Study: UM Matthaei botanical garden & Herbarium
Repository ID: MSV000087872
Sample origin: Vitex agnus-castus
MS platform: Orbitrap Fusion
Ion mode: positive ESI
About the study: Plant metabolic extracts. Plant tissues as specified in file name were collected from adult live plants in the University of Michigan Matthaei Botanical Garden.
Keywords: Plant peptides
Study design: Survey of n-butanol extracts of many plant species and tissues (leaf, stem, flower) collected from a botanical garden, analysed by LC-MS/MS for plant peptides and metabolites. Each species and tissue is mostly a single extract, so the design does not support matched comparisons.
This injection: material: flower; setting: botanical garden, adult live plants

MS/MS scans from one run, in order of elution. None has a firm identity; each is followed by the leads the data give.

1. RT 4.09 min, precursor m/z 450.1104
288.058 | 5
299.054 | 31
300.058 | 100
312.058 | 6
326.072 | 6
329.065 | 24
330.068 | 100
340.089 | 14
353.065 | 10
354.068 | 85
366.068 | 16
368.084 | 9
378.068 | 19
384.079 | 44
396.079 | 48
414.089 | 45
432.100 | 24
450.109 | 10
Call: Neutral losses: H2O to 432.100, 2 H2O to 414.089, 3 H2O to 396.079. Formula candidates: C21H21N3NaO5S+ (98% of fragment height). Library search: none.

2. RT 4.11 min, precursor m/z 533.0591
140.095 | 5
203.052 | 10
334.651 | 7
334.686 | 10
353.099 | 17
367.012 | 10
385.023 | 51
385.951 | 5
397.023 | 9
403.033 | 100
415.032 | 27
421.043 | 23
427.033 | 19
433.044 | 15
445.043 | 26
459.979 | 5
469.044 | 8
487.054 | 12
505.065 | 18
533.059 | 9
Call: Neutral losses: CO to 505.065, CH2O2 to 487.054. Formula: undetermined. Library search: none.

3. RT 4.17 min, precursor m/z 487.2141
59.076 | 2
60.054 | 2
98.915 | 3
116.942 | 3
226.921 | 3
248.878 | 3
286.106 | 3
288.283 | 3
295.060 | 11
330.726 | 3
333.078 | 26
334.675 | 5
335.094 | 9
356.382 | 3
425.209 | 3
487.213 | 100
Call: Ion formula probably C21H36NaO11+. This scan alone may not settle the call. (p = 0.80).
Peak formulas, by exact mass: m/z 487.213 precursor; m/z 335.094 C11H20NaO10+; m/z 333.078 C11H18NaO10+; m/z 286.106 C13H18O7+•
Possible structures for C21H36O11 [M+Na]+ (probability): 0.11 C=CC(C)(CCC=C(C)CO)OC1OC(COC2OCC(O)C(O)C2O)C(O)C(O)C1O; 0.07 C=CC(C)(CCC=C(C)CO)OC1OC(COC2OCC(O)(CO)C2O)C(O)C(O)C1O; 0.82 none of these

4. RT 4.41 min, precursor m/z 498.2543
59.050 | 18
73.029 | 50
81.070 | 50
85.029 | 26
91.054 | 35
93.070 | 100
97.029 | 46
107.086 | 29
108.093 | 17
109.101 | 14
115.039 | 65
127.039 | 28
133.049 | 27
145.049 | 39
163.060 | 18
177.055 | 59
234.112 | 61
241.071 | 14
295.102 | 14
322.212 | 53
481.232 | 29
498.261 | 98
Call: Formula candidates: C21H40NO12+ (89% of fragment height). The first would be C21H36O12 as [M+NH4]+. If C21H40NO12+: peaks explained: 295.102 C11H19O9+, 241.071 C11H13O6+, 234.112 C13H16NO3+, 177.055 C10H9O3+, 163.060 C6H11O5+, 145.049 C6H9O4+, 133.049 C5H9O4+, 127.039 C6H7O3+, 115.039 C5H7O3+, 109.101 C8H13+, 107.086 C8H11+, 97.029 C5H5O2+, 93.070 C7H9+, 91.054 C7H7+, 85.029 C4H5O2+, 81.070 C6H9+, 73.029 C3H5O2+, 59.050 C3H7O+. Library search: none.

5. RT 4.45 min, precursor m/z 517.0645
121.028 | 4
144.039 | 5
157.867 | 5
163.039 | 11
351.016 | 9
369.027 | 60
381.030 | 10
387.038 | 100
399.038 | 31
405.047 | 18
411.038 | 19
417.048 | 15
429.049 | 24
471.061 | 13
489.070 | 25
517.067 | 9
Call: Neutral losses: CO to 489.070, CH2O2 to 471.061. Formula candidates: C14H22NaO19+ (97% of fragment height); C20H21O14S+ (93% of fragment height). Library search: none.

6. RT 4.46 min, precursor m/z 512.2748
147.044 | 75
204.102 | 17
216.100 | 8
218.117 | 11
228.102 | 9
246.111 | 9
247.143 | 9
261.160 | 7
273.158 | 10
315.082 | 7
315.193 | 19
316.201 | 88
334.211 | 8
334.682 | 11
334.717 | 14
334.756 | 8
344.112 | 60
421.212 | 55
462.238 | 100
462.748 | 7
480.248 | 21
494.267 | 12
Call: Neutral losses: CH4O to 480.248, C3H9NO2 to 421.212. Formula candidates: C28H38N3O6+ (87% of fragment height). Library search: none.

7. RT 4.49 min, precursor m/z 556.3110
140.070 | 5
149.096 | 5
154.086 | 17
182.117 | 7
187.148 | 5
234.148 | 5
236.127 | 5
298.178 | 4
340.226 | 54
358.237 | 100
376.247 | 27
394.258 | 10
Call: C28H46NO10+; most likely C28H45NO10 as [M+H]+. No structure assigned. (p = 0.71).
Peak formulas, by exact mass: m/z 394.258 C22H36NO5+; m/z 376.247 C22H34NO4+; m/z 358.237 C22H32NO3+; m/z 340.226 C19H32O5+•; m/z 236.127 C13H18NO3+; m/z 234.148 C14H20NO2+; m/z 187.148 C14H19+; m/z 182.117 C10H16NO2+; m/z 154.086 C8H12NO2+; m/z 149.096 C10H13O+; m/z 140.070 C7H10NO2+

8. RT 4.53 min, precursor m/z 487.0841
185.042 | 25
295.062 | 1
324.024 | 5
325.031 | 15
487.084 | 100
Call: Tentatively Hyperoside, O=c1c(OC2OC(CO)C(O)C(O)C2O)c(-c2ccc(O)c(O)c2)oc2cc(O)cc(O)c12 or a related isomer (C21H20O12, [M+Na]+). Class: Flavonoids. (p = 0.65).
Peak formulas, by exact mass: m/z 487.084 precursor; m/z 325.031 C15H10NaO7+; m/z 324.024 C15H9NaO7+•; m/z 185.042 C6H10NaO5+
Possible structures for C21H20O12 [M+Na]+ (probability): 0.65 Hyperoside, O=c1c(OC2OC(CO)C(O)C(O)C2O)c(-c2ccc(O)c(O)c2)oc2cc(O)cc(O)c12; 0.08 Isoquercitroside, O=c1c(OC2OC(C(O)CO)C(O)C2O)c(-c2ccc(O)c(O)c2)oc2cc(O)cc(O)c12; 0.27 none of these

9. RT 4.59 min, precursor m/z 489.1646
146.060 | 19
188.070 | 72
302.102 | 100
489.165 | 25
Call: Ion formula probably C27H25N2O7+. This scan alone may not settle the call. (p = 0.65).
Peak formulas, by exact mass: m/z 489.165 precursor; m/z 302.102 C16H16NO5+; m/z 188.070 C11H10NO2+; m/z 146.060 C9H8NO+

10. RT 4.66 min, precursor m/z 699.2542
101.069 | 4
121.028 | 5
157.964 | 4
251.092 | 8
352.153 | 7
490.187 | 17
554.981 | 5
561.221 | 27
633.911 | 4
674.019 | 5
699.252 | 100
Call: Ion formula probably C36H41O14+. What was isolated is the M+2 isotope of that ion.

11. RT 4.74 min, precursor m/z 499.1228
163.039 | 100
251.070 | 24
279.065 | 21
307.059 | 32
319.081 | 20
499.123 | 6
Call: Ion formula C25H23O11+; adduct and structure open. (p = 1.00).
Peak formulas, by exact mass: m/z 499.123 precursor; m/z 319.081 C16H15O7+; m/z 307.059 C18H11O5+; m/z 279.065 C17H11O4+; m/z 251.070 C16H11O3+; m/z 163.039 C9H7O3+
Possible structures (probability): 0.22 Isochlorogenic acid A, O=C(C=Cc1ccc(O)c(O)c1)OC1CC(O)(C(=O)O)CC(OC(=O)C=Cc2ccc(O)c(O)c2)C1O as [M+H-H2O]+; 0.15 Cynarin, O=C(C=Cc1ccc(O)c(O)c1)OC1CC(OC(=O)C=Cc2ccc(O)c(O)c2)(C(=O)O)CC(O)C1O as [M+H-H2O]+; 0.10 O=C(C=Cc1ccc(O)c(O)c1)OC1C=C(C(=O)O)CC(OC(=O)C=Cc2ccc(O)c(O)c2)C1O as [M+H]+; 0.10 3,4-Dicaffeoyl-1,5-quinolactone, O=C(C=Cc1ccc(O)c(O)c1)OC1CC2(O)CC(OC2=O)C1OC(=O)C=Cc1ccc(O)c(O)c1 as [M+H]+; 0.04 O=C(C=Cc1ccc(O)c(O)c1)OC1CC(C(=O)O)=CC(O)C1OC(=O)C=Cc1ccc(O)c(O)c1 as [M+H]+ (in silico); 0.39 none of these

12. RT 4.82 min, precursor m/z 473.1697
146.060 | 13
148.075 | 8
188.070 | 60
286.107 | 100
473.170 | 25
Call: Ion formula probably C27H25N2O6+. (p = 0.51).
Peak formulas, by exact mass: m/z 473.170 precursor; m/z 286.107 C16H16NO4+; m/z 188.070 C11H10NO2+; m/z 148.075 C9H10NO+; m/z 146.060 C9H8NO+

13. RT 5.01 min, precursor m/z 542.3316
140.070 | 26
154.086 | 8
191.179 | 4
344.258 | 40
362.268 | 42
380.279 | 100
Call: C28H48NO9+; most likely C28H47NO9 as [M+H]+. No structure assigned. (p = 0.78).
Peak formulas, by exact mass: m/z 380.279 C22H38NO4+; m/z 362.268 C22H36NO3+; m/z 344.258 C22H34NO2+; m/z 191.179 C14H23+; m/z 154.086 C8H12NO2+; m/z 140.070 C7H10NO2+

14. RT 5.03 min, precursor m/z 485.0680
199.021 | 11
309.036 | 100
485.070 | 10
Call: Tentatively Kaempferol 3-glucuronide, O=C(O)C1OC(Oc2c(-c3ccc(O)cc3)oc3cc(O)cc(O)c3c2=O)C(O)C(O)C1O or a related isomer (C21H18O12, [M+Na]+). (p = 0.61).
Peak formulas, by exact mass: m/z 485.070 precursor; m/z 309.036 C15H10NaO6+; m/z 199.021 C6H8NaO6+

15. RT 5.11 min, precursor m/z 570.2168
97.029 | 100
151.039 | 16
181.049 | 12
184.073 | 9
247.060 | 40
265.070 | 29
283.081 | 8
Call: Tentatively COc1cc(C(=O)OCC2(O)COC(OC3C(OCc4ccccc4)OC(CO)C(O)C3O)C2O)ccc1O or a related isomer (C26H32O13, [M+NH4]+). (p = 0.56).
Peak formulas, by exact mass: m/z 283.081 C13H15O7+; m/z 265.070 C13H13O6+; m/z 247.060 C13H11O5+; m/z 181.049 C9H9O4+; m/z 151.039 C8H7O3+; m/z 97.029 C5H5O2+
Possible structures for C26H32O13 [M+NH4]+ (probability): 0.56 COc1cc(C(=O)OCC2(O)COC(OC3C(OCc4ccccc4)OC(CO)C(O)C3O)C2O)ccc1O; 0.44 none of these

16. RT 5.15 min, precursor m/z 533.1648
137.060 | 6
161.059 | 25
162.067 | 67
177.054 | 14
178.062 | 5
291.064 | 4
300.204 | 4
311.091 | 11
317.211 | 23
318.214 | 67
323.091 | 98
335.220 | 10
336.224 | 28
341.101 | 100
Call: C26H29O12+; most likely C26H28O12 as [M+H]+. No structure assigned. (p = 0.88).
Peak formulas, by exact mass: m/z 341.101 C19H17O6+; m/z 323.091 C19H15O5+; m/z 311.091 C18H15O5+; m/z 291.064 C18H11O4+; m/z 177.054 C10H9O3+; m/z 162.067 C10H10O2+•; m/z 161.059 C10H9O2+; m/z 137.060 C8H9O2+

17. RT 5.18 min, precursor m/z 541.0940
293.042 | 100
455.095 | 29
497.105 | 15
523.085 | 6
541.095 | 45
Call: Likely O=C(O)CC(=O)OCC1OC(Oc2cc(O)c3c(=O)cc(-c4ccc(O)cc4)oc3c2)C(O)C(O)C1O or a close isomer (C24H22O13, [M+Na]+). (p = 0.83).
Peak formulas, by exact mass: m/z 541.095 precursor; m/z 523.085 C24H20NaO12+ (loss of H2O); m/z 497.105 C23H22NaO11+ (loss of CO2); m/z 455.095 C21H20NaO10+ (loss of C3H2O3); m/z 293.042 C15H10NaO5+
Possible structures for C24H22O13 [M+Na]+ (probability): 0.16 O=C(O)CC(=O)OCC1OC(Oc2cc(O)c3c(=O)cc(-c4ccc(O)cc4)oc3c2)C(O)C(O)C1O; 0.06 Malonylgenistin, O=C(O)CC(=O)OCC1OC(Oc2cc(O)c3c(=O)c(-c4ccc(O)cc4)coc3c2)C(O)C(O)C1O; 0.78 none of these

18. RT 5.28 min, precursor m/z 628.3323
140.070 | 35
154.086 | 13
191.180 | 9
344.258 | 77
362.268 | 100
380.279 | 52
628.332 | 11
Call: Ion formula C31H50NO12+; adduct and structure open. This scan alone may not settle the call. (p = 0.91).
Peak formulas, by exact mass: m/z 628.332 precursor; m/z 380.279 C22H38NO4+; m/z 362.268 C22H36NO3+; m/z 344.258 C22H34NO2+; m/z 191.180 C14H23+; m/z 154.086 C8H12NO2+

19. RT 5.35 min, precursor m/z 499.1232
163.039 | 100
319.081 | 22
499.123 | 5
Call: [M+H-H2O]+ of C25H24O12; best candidate, uncertain: Isochlorogenic acid A, O=C(C=Cc1ccc(O)c(O)c1)OC1CC(O)(C(=O)O)CC(OC(=O)C=Cc2ccc(O)c(O)c2)C1O. Class: Organooxygen compounds. (p = 0.51).
Peak formulas, by exact mass: m/z 499.123 precursor; m/z 319.081 C16H15O7+; m/z 163.039 C9H7O3+
Possible structures (probability): 0.51 Isochlorogenic acid A, O=C(C=Cc1ccc(O)c(O)c1)OC1CC(O)(C(=O)O)CC(OC(=O)C=Cc2ccc(O)c(O)c2)C1O as [M+H-H2O]+; 0.06 3,4-di-O-caffeoylquinic acid, O=C(C=Cc1ccc(O)c(O)c1)OC1CC(O)(C(=O)O)CC(O)C1OC(=O)C=Cc1ccc(O)c(O)c1 as [M+H-H2O]+; 0.06 Cynarin, O=C(C=Cc1ccc(O)c(O)c1)OC1CC(OC(=O)C=Cc2ccc(O)c(O)c2)(C(=O)O)CC(O)C1O as [M+H-H2O]+; 0.05 3,4-Dicaffeoyl-1,5-quinolactone, O=C(C=Cc1ccc(O)c(O)c1)OC1CC2(O)CC(OC2=O)C1OC(=O)C=Cc1ccc(O)c(O)c1 as [M+H]+; 0.32 none of these

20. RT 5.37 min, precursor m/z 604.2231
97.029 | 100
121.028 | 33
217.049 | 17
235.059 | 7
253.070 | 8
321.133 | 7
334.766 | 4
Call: Formula candidates: C26H38NO15+ (75% of fragment height). The first would be C26H34O15 as [M+NH4]+. If C26H38NO15+: peaks explained: 321.133 C17H21O6+, 253.070 C12H13O6+, 235.059 C12H11O5+, 217.049 C12H9O4+, 121.028 C7H5O2+, 97.029 C5H5O2+. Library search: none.

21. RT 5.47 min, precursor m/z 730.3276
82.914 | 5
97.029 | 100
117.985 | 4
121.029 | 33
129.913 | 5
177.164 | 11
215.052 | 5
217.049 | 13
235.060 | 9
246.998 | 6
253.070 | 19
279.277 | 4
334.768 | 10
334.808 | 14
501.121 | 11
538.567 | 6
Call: Ion formula probably C34H52NO16+. (p = 0.64).
Peak formulas, by exact mass: m/z 253.070 C12H13O6+; m/z 235.060 C12H11O5+; m/z 217.049 C12H9O4+; m/z 177.164 C13H21+; m/z 121.029 C7H5O2+; m/z 97.029 C5H5O2+

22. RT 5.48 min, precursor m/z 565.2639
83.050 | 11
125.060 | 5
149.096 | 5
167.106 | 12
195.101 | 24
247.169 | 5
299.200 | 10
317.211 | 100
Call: C29H41O11+; most likely C29H40O11 as [M+H]+. No structure assigned. Class: Prenol lipids. (p = 0.89).
Peak formulas, by exact mass: m/z 317.211 C20H29O3+; m/z 299.200 C20H27O2+; m/z 247.169 C16H23O2+; m/z 195.101 C11H15O3+; m/z 167.106 C10H15O2+; m/z 149.096 C10H13O+; m/z 125.060 C7H9O2+; m/z 83.050 C5H7O+
